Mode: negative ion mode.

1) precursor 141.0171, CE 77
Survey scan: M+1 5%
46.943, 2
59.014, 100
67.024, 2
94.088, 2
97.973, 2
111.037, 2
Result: Tentative composition C4H6NaO4-. This ion alone may not settle the call. Estimated probability 0.82. Retention time: 0.1 min.
Peaks: 59.014 C2H3O2- (C2H3NaO2 lost)

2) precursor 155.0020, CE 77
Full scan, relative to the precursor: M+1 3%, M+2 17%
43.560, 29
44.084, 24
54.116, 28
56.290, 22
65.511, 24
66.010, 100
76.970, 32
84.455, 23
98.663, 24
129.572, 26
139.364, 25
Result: Tentative composition C3H7O5S-. This scan alone may not settle the call. Much of the strong signal is not assigned to this ion. Retention time: 0.1 min.

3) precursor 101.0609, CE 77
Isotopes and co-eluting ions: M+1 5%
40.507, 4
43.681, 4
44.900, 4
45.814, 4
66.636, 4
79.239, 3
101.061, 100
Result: The ion is C5H9O2-. This scan alone may not settle the call. Retention time: 0.1 min.

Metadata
Mass spectrometer: Thermo Orbitrap Exploris 240
Run type: pooled QC
Sample: material: Bacterial cells
Dataset: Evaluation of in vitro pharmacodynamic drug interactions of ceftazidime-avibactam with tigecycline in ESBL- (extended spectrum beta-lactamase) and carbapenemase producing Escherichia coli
